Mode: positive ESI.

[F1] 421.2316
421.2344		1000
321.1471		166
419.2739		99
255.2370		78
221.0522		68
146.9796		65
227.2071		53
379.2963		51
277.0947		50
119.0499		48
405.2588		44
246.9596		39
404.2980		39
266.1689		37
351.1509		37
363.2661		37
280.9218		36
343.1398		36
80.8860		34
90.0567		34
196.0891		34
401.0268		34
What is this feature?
The ion is C18H39NaO7P+. A better scan would help confirm this. Elutes at 9.4 min.

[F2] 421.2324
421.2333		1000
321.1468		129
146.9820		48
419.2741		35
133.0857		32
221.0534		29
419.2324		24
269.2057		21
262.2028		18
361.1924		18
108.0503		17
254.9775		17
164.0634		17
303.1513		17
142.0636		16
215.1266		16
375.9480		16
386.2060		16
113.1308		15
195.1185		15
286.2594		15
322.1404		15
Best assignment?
Best ion formula, uncertain: C18H39NaO7P+. A better scan would help confirm this. Elutes at 9.5 min.

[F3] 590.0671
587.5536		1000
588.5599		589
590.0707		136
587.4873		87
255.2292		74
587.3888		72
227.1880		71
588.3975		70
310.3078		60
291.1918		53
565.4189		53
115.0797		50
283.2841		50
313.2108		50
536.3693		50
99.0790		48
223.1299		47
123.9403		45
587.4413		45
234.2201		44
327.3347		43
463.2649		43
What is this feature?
Likely inorganic or metal-containing ion. A better scan would help confirm this. Elutes at 9.1 min.

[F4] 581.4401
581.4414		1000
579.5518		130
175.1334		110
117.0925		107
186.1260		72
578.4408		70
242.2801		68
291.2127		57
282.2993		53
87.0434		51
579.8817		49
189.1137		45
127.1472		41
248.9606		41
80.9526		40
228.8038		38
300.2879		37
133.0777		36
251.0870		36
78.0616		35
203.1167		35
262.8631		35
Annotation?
Best ion formula, uncertain: C32H62NaO7+. A better scan would help confirm this. Elutes at 9.2 min.

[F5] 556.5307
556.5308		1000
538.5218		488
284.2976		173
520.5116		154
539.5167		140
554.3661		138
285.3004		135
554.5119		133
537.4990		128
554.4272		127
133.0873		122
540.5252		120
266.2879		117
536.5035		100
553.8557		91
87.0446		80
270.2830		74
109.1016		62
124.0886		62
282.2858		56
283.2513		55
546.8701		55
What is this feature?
The ion is C34H70NO4+. Elutes at 9.4 min.

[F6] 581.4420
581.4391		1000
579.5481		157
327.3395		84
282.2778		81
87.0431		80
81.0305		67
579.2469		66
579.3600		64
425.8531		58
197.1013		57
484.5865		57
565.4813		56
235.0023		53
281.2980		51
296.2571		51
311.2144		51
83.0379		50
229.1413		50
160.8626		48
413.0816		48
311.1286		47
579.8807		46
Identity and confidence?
Best ion formula, uncertain: C32H62NaO7+. A better scan would help confirm this. Elutes at 9.2 min.

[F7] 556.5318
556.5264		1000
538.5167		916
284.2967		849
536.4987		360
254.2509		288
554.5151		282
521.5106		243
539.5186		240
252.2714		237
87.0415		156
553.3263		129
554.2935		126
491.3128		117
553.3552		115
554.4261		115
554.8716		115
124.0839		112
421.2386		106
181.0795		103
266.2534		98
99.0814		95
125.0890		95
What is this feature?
A weak lead: Cer 34:0;O3, C34H69NO4, [M+H]+. Elutes at 9.4 min.

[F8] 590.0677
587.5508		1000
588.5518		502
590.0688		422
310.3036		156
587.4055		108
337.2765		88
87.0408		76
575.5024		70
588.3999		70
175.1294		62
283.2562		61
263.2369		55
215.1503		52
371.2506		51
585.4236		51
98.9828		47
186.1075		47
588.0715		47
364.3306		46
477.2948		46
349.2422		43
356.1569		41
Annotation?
Likely inorganic or metal-containing ion. Elutes at 9.1 min.

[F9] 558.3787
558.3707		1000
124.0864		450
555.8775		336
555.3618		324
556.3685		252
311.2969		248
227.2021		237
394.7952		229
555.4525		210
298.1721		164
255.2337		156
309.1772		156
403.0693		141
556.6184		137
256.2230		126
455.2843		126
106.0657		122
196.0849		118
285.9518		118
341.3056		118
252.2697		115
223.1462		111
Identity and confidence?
Small ions: 124.0864 C6H10N3+, 106.0657 C7H8N+. No formula scored well. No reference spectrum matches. Elutes at 9.1 min.

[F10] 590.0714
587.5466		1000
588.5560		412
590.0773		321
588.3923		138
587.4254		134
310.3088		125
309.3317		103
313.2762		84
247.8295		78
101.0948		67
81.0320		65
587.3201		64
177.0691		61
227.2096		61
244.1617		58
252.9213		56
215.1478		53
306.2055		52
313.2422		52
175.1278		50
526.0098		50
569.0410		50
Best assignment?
Likely inorganic or metal-containing ion. A better scan would help confirm this. Elutes at 9.1 min.

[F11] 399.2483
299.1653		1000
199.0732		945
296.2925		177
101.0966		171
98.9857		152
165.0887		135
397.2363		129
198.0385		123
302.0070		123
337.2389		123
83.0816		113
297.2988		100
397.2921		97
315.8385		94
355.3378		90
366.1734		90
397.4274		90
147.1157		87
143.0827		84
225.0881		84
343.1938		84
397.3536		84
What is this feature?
Best ion formula, uncertain: C18H40O7P+. Elutes at 9.3 min.

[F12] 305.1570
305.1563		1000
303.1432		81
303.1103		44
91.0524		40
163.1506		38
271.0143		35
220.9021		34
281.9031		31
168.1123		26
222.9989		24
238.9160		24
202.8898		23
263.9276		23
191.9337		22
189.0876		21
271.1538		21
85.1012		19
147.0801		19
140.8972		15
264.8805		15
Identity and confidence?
Small ions: 168.1123 C8H14N3O+, 85.1012 C6H13+. No formula scored well. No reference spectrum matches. Elutes at 9.3 min.

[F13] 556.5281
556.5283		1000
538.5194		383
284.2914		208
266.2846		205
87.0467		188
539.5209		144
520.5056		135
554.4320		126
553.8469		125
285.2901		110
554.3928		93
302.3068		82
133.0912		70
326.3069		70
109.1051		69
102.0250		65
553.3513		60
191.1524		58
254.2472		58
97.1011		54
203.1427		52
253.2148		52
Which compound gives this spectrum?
Ion C34H70NO4+, likely [M+H]+ of C34H69NO4; structure open. Elutes at 9.4 min.

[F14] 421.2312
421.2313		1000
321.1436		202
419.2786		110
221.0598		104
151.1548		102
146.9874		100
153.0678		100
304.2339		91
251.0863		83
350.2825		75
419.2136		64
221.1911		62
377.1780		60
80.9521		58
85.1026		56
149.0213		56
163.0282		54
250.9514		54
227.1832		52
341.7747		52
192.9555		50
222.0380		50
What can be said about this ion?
Tentatively Tri(butoxyethyl)phosphate, CCCCOCCOP(=O)(OCCOCCCC)OCCOCCCC (C18H39O7P, [M+Na]+). Elutes at 9.2 min.

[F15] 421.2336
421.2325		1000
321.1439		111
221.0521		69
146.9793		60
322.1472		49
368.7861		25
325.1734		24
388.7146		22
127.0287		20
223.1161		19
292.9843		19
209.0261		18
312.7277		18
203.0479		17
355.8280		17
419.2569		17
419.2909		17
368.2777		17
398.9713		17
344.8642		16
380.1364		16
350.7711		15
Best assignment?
Tentatively Tri(butoxyethyl)phosphate, CCCCOCCOP(=O)(OCCOCCCC)OCCOCCCC (C18H39O7P, [M+Na]+). Elutes at 9.5 min.

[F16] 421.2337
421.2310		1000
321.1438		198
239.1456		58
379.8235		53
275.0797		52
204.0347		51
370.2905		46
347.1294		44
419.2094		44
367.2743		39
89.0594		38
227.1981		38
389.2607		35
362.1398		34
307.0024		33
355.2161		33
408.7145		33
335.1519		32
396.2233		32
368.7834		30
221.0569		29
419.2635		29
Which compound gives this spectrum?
Tentatively Tri(butoxyethyl)phosphate, CCCCOCCOP(=O)(OCCOCCCC)OCCOCCCC (C18H39O7P, [M+Na]+). Elutes at 9.4 min.

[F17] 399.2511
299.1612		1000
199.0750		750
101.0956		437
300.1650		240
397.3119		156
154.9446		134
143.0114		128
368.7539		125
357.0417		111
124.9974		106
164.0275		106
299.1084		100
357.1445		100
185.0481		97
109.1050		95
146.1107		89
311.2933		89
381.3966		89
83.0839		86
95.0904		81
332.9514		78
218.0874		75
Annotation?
No formula scored well. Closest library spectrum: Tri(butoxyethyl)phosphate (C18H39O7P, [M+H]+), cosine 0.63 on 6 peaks; too weak to name it. Elutes at 9.2 min.

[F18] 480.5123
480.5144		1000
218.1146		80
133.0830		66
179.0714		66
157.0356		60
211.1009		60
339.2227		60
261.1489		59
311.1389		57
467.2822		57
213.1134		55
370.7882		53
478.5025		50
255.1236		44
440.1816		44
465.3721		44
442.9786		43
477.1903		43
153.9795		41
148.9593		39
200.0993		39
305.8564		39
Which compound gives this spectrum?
Best ion formula, uncertain: C32H66NO+. A better scan would help confirm this. Elutes at 9.5 min.

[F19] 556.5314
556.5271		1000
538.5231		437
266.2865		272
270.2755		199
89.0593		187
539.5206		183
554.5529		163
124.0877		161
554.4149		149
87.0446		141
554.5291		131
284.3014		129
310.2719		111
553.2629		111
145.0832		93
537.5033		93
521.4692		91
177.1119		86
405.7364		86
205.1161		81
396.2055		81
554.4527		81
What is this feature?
Best ion formula, uncertain: C34H70NO4+. Elutes at 9.4 min.

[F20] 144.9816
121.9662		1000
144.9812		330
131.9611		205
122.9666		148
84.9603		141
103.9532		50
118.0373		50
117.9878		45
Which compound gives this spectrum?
Likely inorganic or metal-containing ion. Elutes at 9.5 min.

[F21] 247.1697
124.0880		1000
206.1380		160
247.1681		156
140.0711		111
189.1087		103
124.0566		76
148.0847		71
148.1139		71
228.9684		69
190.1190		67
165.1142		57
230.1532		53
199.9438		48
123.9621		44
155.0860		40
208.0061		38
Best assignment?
Best ion formula, uncertain: C16H23O2+. A better scan would help confirm this. Elutes at 9.5 min.

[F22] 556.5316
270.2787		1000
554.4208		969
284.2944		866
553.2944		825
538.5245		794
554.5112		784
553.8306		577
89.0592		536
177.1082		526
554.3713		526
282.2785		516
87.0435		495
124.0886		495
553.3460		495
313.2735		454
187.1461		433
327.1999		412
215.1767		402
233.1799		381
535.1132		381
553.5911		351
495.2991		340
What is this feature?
Best ion formula, uncertain: C34H70NO4+. Some main peaks are unassigned, so the spectrum may be mixed. Elutes at 9.3 min.

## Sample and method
Source: Homo sapiens
Acquired on: maXis
Study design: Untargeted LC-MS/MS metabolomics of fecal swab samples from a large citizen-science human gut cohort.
Clinical group: healthy
Material: feces
Extract: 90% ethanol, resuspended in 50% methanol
Dataset: AmericanGut3K dataset
MassIVE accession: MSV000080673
